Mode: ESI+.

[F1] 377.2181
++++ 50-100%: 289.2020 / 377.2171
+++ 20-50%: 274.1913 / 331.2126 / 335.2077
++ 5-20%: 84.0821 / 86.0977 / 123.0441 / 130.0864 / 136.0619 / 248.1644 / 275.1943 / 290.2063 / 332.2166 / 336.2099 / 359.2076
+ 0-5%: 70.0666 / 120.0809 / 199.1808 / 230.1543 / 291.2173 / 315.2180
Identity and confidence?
Tentative formulas, best first: C19H29N4O4+ (score 0.47, explains 70%). Mass differences fit C2H2O to 335.2077, CH2O2 to 331.2126. It comes off at 147 s.

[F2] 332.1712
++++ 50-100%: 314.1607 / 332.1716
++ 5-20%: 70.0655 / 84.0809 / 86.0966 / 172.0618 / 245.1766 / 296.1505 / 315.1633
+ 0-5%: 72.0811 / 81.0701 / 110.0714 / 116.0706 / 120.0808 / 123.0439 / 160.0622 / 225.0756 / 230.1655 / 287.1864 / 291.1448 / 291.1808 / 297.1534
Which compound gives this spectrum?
Mass differences fit H2O to 314.1607, 2 H2O to 296.1505. By mass alone: 120.0808 C8H10N+, 86.0966 C5H12N+, 84.0809 C5H10N+, 72.0811 C4H10N+, 70.0655 C4H8N+. It comes off at 148 s.

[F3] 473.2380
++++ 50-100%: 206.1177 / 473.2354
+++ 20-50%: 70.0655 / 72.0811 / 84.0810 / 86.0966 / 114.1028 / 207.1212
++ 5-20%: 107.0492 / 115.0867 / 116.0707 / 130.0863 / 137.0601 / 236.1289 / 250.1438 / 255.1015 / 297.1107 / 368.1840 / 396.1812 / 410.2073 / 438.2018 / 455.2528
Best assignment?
Mass differences fit H2O + NH3 to 438.2018. By mass alone: 116.0707 C5H10NO2+, 115.0867 C5H11N2O+, 86.0966 C5H12N+, 84.0810 C5H10N+, 72.0811 C4H10N+, 70.0655 C4H8N+. Possible markers: 86.0966 (leucine or isoleucine immonium), 84.0810 (lysine or pipecolate immonium), 70.0655 (proline immonium). It comes off at 148 s.

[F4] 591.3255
++++ 50-100%: 70.0655 [C4H8N+] / 86.0966 [C5H12N+] / 116.0708 [C5H10NO2+] / 281.1490 [C14H21N2O4+]
+++ 20-50%: 84.0810 [C5H10N+] / 89.0597 [C4H9O2+] / 201.1240 [C9H17N2O3+] / 229.1546 [C11H21N2O3+] / 251.1388 [C13H19N2O3+] / 279.1328 [C14H19N2O4+] / 299.1595 [C14H23N2O5+] / 309.1443 [C15H21N2O5+] / 317.1696 [C14H25N2O6+] / 327.1546 [C15H23N2O6+]
++ 5-20%: 72.0811 [C4H10N+] / 104.0528 / 110.0713 [C5H8N3+] / 136.0756 [C8H10NO+] / 204.0870 [C8H14NO5+] / 229.1186 [C10H17N2O4+] / 345.1661 [C15H25N2O7+] / 422.2281
Which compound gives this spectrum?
Likely formula C26H46N4O11 ([M+H]+, ion C26H47N4O11+). It comes off at 149 s.

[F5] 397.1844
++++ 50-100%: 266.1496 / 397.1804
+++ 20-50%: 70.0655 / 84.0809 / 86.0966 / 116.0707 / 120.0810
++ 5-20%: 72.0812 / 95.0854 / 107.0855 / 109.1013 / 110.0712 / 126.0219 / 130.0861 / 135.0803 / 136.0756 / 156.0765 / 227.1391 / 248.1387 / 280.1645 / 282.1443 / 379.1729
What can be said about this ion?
By mass alone: 120.0810 C8H10N+, 116.0707 C5H10NO2+, 109.1013 C8H13+, 107.0855 C8H11+, 95.0854 C7H11+, 86.0966 C5H12N+, 84.0809 C5H10N+, 72.0812 C4H10N+, 70.0655 C4H8N+. Possible markers: 120.0810 (phenylalanine immonium), 86.0966 (leucine or isoleucine immonium), 84.0809 (lysine or pipecolate immonium). It comes off at 149 s.

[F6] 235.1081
++++ 50-100%: 217.0973 [C12H13N2O2+] / 235.1077 [C12H15N2O3+ precursor]
+++ 20-50%: 191.0814 [C10H11N2O2+]
++ 5-20%: 147.0915 [C9H11N2+] / 189.1024 [C11H13N2O+] / 192.0850 / 218.1007
+ 0-5%: 84.0809 [C5H10N+] / 161.1072 / 173.0706 [C10H9N2O+] / 177.0547 / 190.1064 / 217.0519
Identity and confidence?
Tentatively 4-(2-hydroxyethyl)-6,7-dimethyl-1H-quinoxaline-2,3-dione, Cc1cc2[nH]c(=O)c(=O)n(CCO)c2cc1C (C12H14N2O3, [M+H]+). It comes off at 149 s.
Candidates for C12H14N2O3 [M+H]+, with the chance of each: 4-(2-hydroxyethyl)-6,7-dimethyl-1H-quinoxaline-2,3-dione, Cc1cc2[nH]c(=O)c(=O)n(CCO)c2cc1C: 56%; none of these: 44%

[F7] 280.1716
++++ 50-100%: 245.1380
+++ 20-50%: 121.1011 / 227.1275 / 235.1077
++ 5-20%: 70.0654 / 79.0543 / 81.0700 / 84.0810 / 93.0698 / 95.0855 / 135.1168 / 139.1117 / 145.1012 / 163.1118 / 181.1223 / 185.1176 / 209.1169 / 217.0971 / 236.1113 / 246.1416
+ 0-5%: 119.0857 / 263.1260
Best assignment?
Ion formula probably C19H22NO+. This spectrum alone may not be enough to confirm it. It comes off at 150 s.

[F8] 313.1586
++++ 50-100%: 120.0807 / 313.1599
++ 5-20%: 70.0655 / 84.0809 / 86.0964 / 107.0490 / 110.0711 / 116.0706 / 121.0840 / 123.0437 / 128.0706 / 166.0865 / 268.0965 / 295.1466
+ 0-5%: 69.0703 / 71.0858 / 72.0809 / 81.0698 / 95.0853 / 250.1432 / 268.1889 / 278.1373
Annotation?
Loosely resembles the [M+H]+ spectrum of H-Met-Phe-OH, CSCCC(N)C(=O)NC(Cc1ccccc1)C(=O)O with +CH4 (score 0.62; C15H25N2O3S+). Tentative formulas, best first: C15H25N2O3S+ (score 0.44, explains 83%). By mass alone: 120.0807 C8H10N+, 116.0706 C5H10NO2+, 86.0964 C5H12N+, 84.0809 C5H10N+, 70.0655 C4H8N+. Possible markers: 120.0807 (phenylalanine immonium), 84.0809 (lysine or pipecolate immonium). It comes off at 150 s.

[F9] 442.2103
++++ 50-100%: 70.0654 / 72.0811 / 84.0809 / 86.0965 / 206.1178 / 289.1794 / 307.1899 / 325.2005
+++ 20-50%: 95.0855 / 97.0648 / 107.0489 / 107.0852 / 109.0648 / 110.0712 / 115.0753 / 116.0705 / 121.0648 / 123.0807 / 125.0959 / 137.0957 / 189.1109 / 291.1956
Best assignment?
By mass alone: 116.0705 C5H10NO2+, 107.0852 C8H11+, 95.0855 C7H11+, 86.0965 C5H12N+, 84.0809 C5H10N+, 72.0811 C4H10N+, 70.0654 C4H8N+. Possible markers: 86.0965 (leucine or isoleucine immonium), 84.0809 (lysine or pipecolate immonium), 70.0654 (proline immonium). It comes off at 150 s.

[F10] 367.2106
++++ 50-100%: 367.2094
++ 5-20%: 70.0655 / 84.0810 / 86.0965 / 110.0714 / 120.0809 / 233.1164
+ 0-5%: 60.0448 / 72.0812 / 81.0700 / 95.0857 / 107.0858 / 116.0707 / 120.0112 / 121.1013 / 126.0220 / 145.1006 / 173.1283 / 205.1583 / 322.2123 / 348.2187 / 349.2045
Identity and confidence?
Mass differences fit C6H10O5 to 205.1583. By mass alone: 120.0809 C8H10N+, 116.0707 C5H10NO2+, 107.0858 C8H11+, 95.0857 C7H11+, 86.0965 C5H12N+, 84.0810 C5H10N+, 81.0700 C6H9+, 72.0812 C4H10N+, 70.0655 C4H8N+, 60.0448 C2H6NO+. Possible markers: 120.0809 (phenylalanine immonium), 86.0965 (leucine or isoleucine immonium), 84.0810 (lysine or pipecolate immonium). It comes off at 150 s.

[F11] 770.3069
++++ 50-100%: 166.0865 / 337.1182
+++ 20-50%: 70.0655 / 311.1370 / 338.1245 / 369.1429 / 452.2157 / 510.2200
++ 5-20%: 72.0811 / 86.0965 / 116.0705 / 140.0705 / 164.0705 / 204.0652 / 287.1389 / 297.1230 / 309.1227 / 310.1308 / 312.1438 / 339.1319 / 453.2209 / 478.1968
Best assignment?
By mass alone: 116.0705 C5H10NO2+, 86.0965 C5H12N+, 72.0811 C4H10N+, 70.0655 C4H8N+. Possible markers: 70.0655 (proline immonium). It comes off at 150 s.

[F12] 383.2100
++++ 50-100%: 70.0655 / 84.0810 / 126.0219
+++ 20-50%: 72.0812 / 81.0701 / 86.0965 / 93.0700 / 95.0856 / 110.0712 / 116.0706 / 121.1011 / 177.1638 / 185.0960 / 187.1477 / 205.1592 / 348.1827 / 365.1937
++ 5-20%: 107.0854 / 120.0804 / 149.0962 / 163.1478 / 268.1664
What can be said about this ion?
By mass alone: 163.1478 C12H19+, 120.0804 C8H10N+, 116.0706 C5H10NO2+, 107.0854 C8H11+, 95.0856 C7H11+, 93.0700 C7H9+, 86.0965 C5H12N+, 84.0810 C5H10N+, 81.0701 C6H9+, 72.0812 C4H10N+, 70.0655 C4H8N+. Possible markers: 120.0804 (phenylalanine immonium), 86.0965 (leucine or isoleucine immonium), 84.0810 (lysine or pipecolate immonium). It comes off at 151 s.

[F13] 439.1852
++++ 50-100%: 72.0811 [C4H10N+] / 147.0440 [C9H7O2+] / 201.0544 [C12H9O3+] / 204.1021 [C12H14NO2+] / 256.0603 [C14H10NO4+] / 292.2012 / 439.1866 [C24H27N2O6+ precursor]
+++ 20-50%: 86.0965 [C5H12N+] / 132.0655 [C5H10NO3+] / 298.1069 [C17H16NO4+] / 323.0912 [C19H15O5+] / 422.1597 [C24H24NO6+]
++ 5-20%: 70.0655 [C4H8N+] / 84.0810 [C5H10N+] / 148.0474 / 205.1054 / 221.1292 [C12H17N2O2+] / 245.1495 / 274.1912 / 275.1741 [C16H23N2O2+] / 293.2048 / 324.0937
What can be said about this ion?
Likely formula C24H26N2O6 ([M+H]+, ion C24H27N2O6+). It comes off at 151 s.

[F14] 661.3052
++++ 50-100%: 661.3055 [C30H46N4NaO11+ precursor]
+++ 20-50%: 70.0655 [C4H8N+] / 72.0812 [C4H10N+] / 86.0965 [C5H12N+] / 358.1746 / 398.2051 / 455.2278 / 497.2377
++ 5-20%: 84.0445 [C4H6NO+] / 84.0808 [C5H10N+] / 110.0714 [C5H8N3+] / 116.0703 [C5H10NO2+] / 138.0527 [C5H9NNaO2+] / 188.0683 [C9H11NNaO2+] / 301.1518 / 312.1696 / 400.1853 / 456.2306 / 498.2407 / 499.2518 / 541.2625 / 617.2770 [C28H42N4NaO10+]
What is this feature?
Likely formula C30H46N4O11 ([M+Na]+, ion C30H46N4NaO11+). It comes off at 151 s.
Candidates for C30H46N4O11 [M+Na]+, with the chance of each: CC(C)CC(NC(=O)C(NCC(=O)C(O)C(O)C(O)CO)C(C)O)C(=O)NC(Cc1ccccc1)C(=O)N1CCCC1C(=O)O (in silico): 9%; CC(C)CC(NC(=O)C1CCCN1C(=O)C(NCC(=O)C(O)C(O)C(O)CO)C(C)O)C(=O)NC(Cc1ccccc1)C(=O)O (in silico): 7%; none of these: 84%

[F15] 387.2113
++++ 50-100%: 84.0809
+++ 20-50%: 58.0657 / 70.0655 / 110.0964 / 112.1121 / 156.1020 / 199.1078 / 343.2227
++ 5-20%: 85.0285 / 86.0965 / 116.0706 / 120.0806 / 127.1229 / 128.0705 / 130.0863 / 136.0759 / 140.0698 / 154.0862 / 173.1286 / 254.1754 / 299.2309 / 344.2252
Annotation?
Tentative formulas, best first: C18H31N2O7+ (score 0.16, explains 100%). Mass differences fit CO2 to 343.2227. By mass alone: 127.1229 C7H15N2+, 120.0806 C8H10N+, 116.0706 C5H10NO2+, 112.1121 C7H14N+, 110.0964 C7H12N+, 86.0965 C5H12N+, 85.0285 C4H5O2+, 84.0809 C5H10N+, 70.0655 C4H8N+, 58.0657 C3H8N+. Possible markers: 86.0965 (leucine or isoleucine immonium), 84.0809 (lysine or pipecolate immonium), 70.0655 (proline immonium). It comes off at 151 s.

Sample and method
Source: Mus musculus
Instrument: Q Exactive
Preparation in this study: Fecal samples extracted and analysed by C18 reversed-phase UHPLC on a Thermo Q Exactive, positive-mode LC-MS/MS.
Time: before sleep disruption
Medium: regular chow diet
Latitude and longitude as deposited: 42.06 N, 87.67 W
Material: feces
Method: C18 RP UHPLC, Q Exactive, positive mode
Treatment: control (no sleep disruption)
Strain: C57BL/6N
Dataset: ONR MouseStudy
Keywords: Sleep Disruption
Repository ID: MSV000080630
